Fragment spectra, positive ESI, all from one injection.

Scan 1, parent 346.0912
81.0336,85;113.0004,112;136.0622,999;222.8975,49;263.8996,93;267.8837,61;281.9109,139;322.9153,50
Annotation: Tentatively COP(=O)(O)OC1CC(n2cnc3c(N)ncnc32)OC1CO or a related isomer (C11H16N5O6P, [M+H]+).
Candidates for C11H16N5O6P [M+H]+, with the chance of each: COP(=O)(O)OC1CC(n2cnc3c(N)ncnc32)OC1CO (0.41) | COP(=O)(O)OCC1OC(n2cnc3c(N)ncnc32)CC1O (0.06) | something else (0.53)
Annotated peaks: m/z 136.0622 C5H6N5+ | m/z 113.0004 CH6O4P+ | m/z 81.0336 C5H5O+

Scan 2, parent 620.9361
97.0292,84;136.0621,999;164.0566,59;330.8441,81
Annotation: Small ions: 136.0621 C5H6N5+, 97.0292 C5H5O2+. No formula scored well. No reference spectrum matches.

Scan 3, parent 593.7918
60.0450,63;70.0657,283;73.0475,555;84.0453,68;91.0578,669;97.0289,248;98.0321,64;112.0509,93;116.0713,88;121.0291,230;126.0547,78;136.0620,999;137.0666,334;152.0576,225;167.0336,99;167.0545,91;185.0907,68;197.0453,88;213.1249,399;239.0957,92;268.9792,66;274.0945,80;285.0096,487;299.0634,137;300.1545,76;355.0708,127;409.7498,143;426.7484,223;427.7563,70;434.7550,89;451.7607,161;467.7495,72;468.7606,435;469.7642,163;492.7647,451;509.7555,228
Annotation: Small ions: 136.0620 C5H6N5+, 116.0713 C5H10NO2+, 112.0509 C4H6N3O+, 97.0289 C5H5O2+, 84.0453 C4H6NO+, 70.0657 C4H8N+, 60.0450 C2H6NO+. No formula scored well. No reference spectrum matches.

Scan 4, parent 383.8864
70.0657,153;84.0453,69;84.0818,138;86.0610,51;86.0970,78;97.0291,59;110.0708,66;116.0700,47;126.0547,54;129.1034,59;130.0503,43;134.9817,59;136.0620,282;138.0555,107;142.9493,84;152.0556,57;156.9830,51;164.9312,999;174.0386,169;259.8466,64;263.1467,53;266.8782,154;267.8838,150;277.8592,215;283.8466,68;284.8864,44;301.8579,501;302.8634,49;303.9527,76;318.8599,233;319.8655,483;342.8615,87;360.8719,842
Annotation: Small ions: 138.0555 C7H8NO2+, 136.0620 C5H6N5+, 97.0291 C5H5O2+, 86.0970 C5H12N+, 84.0453 C4H6NO+, 70.0657 C4H8N+. No formula scored well. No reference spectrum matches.

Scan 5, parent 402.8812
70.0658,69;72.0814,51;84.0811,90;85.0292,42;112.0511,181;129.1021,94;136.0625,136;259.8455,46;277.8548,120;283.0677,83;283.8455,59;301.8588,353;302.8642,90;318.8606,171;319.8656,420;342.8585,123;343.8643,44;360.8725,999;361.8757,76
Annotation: Neutral losses: C2H2O to 360.8725. Small ions: 136.0625 C5H6N5+, 112.0511 C4H6N3O+, 84.0811 C5H10N+, 72.0814 C4H10N+, 70.0658 C4H8N+. No formula scored well. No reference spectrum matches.

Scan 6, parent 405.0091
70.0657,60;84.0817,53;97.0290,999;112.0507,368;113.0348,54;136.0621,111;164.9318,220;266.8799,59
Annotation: Tentatively Uridine 5'-diphosphate, O=c1ccn(C2OC(COP(=O)(O)OP(=O)(O)O)C(O)C2O)c(=O)[nH]1 or a related isomer (C9H14N2O12P2, [M+H]+). Class: Pyrimidine nucleotides.
Candidates for C9H14N2O12P2 [M+H]+, with the chance of each: Uridine 5'-diphosphate, O=c1ccn(C2OC(COP(=O)(O)OP(=O)(O)O)C(O)C2O)c(=O)[nH]1 (0.47) | O=c1cc(P(=O)(O)O)n(C2OC(COP(=O)(O)O)C(O)C2O)c(=O)[nH]1 (0.03) | something else (0.50)
Annotated peaks: m/z 113.0348 C4H5N2O2+ | m/z 97.0290 C5H5O2+ | m/z 84.0817 C5H10N+ | m/z 70.0657 C4H8N+

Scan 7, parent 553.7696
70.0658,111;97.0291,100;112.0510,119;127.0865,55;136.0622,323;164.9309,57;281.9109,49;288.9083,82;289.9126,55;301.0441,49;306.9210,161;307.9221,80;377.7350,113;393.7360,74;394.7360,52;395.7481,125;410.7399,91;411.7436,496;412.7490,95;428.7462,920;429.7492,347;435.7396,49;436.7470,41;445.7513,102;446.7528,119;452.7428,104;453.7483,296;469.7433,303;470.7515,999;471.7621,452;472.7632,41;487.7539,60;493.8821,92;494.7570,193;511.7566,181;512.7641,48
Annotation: Reads as inorganic or metal-containing ion.

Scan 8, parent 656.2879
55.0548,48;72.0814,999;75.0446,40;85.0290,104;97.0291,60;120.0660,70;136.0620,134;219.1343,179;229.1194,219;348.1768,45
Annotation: Small ions: 136.0620 C5H6N5+, 120.0660 C4H10NO3+, 97.0291 C5H5O2+, 85.0290 C4H5O2+, 72.0814 C4H10N+. No formula scored well. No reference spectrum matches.

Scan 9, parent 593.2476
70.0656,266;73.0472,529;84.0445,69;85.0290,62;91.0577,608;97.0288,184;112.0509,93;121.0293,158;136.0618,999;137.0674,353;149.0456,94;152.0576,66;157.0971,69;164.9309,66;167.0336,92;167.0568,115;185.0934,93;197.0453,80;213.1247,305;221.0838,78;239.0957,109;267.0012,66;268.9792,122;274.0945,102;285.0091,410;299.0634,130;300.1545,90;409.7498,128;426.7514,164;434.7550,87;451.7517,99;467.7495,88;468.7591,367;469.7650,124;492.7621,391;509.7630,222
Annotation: Small ions: 167.0568 C6H7N4O2+, 112.0509 C4H6N3O+, 97.0288 C5H5O2+, 85.0290 C4H5O2+, 84.0445 C4H6NO+, 70.0656 C4H8N+. No formula scored well. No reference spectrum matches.

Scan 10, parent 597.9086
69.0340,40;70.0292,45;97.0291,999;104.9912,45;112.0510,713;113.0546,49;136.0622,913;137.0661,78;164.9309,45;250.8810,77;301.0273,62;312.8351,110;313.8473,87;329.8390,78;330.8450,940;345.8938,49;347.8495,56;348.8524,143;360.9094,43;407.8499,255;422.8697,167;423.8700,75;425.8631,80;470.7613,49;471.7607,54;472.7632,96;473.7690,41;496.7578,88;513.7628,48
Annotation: Small ions: 136.0622 C5H6N5+, 112.0510 C4H6N3O+, 97.0291 C5H5O2+. No formula scored well. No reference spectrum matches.

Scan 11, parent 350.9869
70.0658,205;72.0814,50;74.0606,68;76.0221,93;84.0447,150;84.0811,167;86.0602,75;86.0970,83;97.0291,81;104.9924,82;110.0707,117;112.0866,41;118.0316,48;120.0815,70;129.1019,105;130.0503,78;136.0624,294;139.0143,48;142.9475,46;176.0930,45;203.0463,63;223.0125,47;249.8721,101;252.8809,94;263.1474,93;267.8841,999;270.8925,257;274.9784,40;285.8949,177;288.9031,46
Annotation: Small ions: 136.0624 C5H6N5+, 130.0503 C5H8NO3+, 120.0815 C8H10N+, 97.0291 C5H5O2+, 86.0970 C5H12N+, 86.0602 C4H8NO+, 84.0811 C5H10N+, 84.0447 C4H6NO+, 74.0606 C3H8NO+, 70.0658 C4H8N+. No formula scored well. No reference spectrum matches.

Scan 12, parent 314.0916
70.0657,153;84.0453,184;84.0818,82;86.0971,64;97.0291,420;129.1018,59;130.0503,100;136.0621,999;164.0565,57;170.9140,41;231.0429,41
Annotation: [M+H]+ of C11H15N5O4S; best candidate, uncertain: 5'-Deoxy-5'-(methylsulfinyl)adenosine, C[S+]([O-])CC1OC(n2cnc3c(N)ncnc32)C(O)C1O.
Candidates for C11H15N5O4S [M+H]+, with the chance of each: 5'-Deoxy-5'-(methylsulfinyl)adenosine, C[S+]([O-])CC1OC(n2cnc3c(N)ncnc32)C(O)C1O (0.52) | something else (0.48)
Annotated peaks: m/z 164.0565 C6H6N5O+ | m/z 136.0621 C5H6N5+ | m/z 130.0503 C5H8NO3+ | m/z 97.0291 C5H5O2+ | m/z 86.0971 C5H12N+ | m/z 84.0818 C5H10N+ | m/z 84.0453 C4H6NO+ | m/z 70.0657 C4H8N+

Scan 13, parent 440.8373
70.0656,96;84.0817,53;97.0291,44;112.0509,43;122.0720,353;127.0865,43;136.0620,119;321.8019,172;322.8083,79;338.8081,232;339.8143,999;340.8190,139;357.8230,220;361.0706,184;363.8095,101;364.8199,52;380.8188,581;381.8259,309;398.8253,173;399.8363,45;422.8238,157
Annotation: Reads as inorganic or metal-containing ion.

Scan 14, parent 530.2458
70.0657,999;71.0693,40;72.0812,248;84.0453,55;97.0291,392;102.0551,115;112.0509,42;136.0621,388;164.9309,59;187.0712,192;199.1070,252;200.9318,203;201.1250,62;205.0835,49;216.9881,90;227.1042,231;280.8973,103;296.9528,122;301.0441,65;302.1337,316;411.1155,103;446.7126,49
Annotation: Best ion formula, uncertain: C22H36N5O10+.
Annotated peaks: m/z 227.1042 C10H15N2O4+ | m/z 205.0835 C7H13N2O5+ | m/z 201.1250 C9H17N2O3+ | m/z 199.1070 C7H13N5O2+• | m/z 187.0712 C7H11N2O4+ | m/z 136.0621 C5H6N5+ | m/z 112.0509 C4H6N3O+ | m/z 102.0551 C4H8NO2+ | m/z 97.0291 C5H5O2+ | m/z 84.0453 C4H6NO+ | m/z 72.0812 C4H10N+ | m/z 70.0657 C4H8N+

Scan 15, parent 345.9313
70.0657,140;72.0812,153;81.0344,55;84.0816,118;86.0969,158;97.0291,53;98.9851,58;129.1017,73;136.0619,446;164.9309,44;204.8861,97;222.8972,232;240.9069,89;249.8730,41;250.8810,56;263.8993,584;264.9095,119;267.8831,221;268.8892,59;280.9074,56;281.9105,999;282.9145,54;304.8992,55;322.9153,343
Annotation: Small ions: 136.0619 C5H6N5+, 97.0291 C5H5O2+, 86.0969 C5H12N+, 84.0816 C5H10N+, 81.0344 C5H5O+, 72.0812 C4H10N+, 70.0657 C4H8N+. No formula scored well. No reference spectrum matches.

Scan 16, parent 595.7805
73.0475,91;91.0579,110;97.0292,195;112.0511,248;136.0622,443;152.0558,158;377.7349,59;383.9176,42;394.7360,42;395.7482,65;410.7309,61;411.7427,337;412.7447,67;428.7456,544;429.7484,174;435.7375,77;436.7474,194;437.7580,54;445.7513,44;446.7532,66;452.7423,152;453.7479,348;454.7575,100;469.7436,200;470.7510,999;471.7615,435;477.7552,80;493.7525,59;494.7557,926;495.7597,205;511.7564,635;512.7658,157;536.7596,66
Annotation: Reads as inorganic or metal-containing ion.

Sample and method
Source given for the study: Rattus norvegicus
Acquired on: Thermo Q Exactive HF-X Orbitrap
Preparation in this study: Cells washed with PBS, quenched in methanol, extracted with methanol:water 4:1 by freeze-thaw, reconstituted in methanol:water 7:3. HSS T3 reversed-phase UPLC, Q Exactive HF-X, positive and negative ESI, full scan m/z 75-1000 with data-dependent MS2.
Method: positive ion mode, reversed phase HSS T3
This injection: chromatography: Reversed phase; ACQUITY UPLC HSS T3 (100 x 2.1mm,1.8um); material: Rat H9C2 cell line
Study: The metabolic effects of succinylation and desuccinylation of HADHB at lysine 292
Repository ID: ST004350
